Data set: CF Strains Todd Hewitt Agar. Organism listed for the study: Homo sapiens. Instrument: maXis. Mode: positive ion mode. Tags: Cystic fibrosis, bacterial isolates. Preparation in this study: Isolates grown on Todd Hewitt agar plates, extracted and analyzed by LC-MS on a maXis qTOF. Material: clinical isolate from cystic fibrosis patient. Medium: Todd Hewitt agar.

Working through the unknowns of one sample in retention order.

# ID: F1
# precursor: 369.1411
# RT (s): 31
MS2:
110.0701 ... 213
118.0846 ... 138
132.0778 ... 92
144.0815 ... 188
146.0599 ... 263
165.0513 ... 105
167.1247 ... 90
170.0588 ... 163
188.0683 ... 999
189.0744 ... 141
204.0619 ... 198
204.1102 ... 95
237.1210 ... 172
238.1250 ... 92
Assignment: Best ion formula, uncertain: C18H20F3N2O3+. (p = 0.65).
Assigned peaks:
118.0846: C5H12NO2+
170.0588: C11H8NO+
188.0683: C9H9F3N+
Structure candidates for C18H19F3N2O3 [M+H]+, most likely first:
O=C(O)C(Cc1c[nH]c2ccccc12)NC(=O)C1(C(F)(F)F)CCCC1 (in silico), p=0.11
something else, p=0.89

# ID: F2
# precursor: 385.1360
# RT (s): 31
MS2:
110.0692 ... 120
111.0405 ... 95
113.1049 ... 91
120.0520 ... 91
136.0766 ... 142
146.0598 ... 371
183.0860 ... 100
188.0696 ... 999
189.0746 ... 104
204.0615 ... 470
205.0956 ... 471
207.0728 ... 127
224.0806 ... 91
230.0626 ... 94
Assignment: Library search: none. Formula: undetermined.

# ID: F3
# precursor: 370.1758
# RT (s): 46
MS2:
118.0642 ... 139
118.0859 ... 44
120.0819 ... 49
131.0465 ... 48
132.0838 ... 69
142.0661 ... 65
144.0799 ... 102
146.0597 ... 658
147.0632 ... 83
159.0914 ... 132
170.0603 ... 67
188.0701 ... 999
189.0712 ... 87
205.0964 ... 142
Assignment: Best ion formula, uncertain: C20H24N3O4+. (p = 0.83).
Assigned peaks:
118.0642: C8H8N+
118.0859: C5H12NO2+
144.0799: C10H10N+
146.0597: C9H8NO+
159.0914: C10H11N2+
170.0603: C11H8NO+
188.0701: C11H10NO2+
205.0964: C11H13N2O2+

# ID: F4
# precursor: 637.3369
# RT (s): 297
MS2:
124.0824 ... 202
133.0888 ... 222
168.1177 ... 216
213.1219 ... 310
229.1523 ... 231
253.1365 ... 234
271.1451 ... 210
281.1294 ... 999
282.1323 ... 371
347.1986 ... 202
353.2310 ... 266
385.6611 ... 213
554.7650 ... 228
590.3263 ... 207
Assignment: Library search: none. Formula: undetermined.

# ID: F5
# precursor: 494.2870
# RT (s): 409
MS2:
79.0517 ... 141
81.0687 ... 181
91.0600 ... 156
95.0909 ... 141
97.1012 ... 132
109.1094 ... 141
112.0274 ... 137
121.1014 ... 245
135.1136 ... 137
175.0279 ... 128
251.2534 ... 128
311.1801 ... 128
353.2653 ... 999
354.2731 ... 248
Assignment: Best ion formula, uncertain: C23H45NO8P+. Class: Glycerophospholipids. (p = 0.83).
Assigned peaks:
81.0687: C6H9+
97.1012: C7H13+
121.1014: C9H13+
353.2653: C21H37O4+
354.2731: C17H41NO4P+

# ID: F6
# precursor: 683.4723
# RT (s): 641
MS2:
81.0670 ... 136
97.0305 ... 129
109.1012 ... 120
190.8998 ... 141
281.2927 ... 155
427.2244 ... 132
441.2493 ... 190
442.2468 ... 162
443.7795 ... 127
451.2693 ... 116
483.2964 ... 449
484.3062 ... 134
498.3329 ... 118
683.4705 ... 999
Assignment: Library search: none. Formula: undetermined. Small ions: 109.1012 C8H13+.

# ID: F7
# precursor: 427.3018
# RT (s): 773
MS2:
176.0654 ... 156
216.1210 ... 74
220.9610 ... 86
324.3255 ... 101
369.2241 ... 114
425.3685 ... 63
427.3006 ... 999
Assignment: [M+H]+ of C20H38N6O4; a weak lead is leupeptin, CC(=O)NC(CC(C)C)C(=O)NC(CC(C)C)C(=O)NC(C=O)CCCNC(=N)N or something close to it. (p = 0.61).
Assigned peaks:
176.0654: C5H10N3O4+
369.2241: C16H29N6O4+ (C4H10 lost)
427.3006: C20H39N6O4+ (precursor)
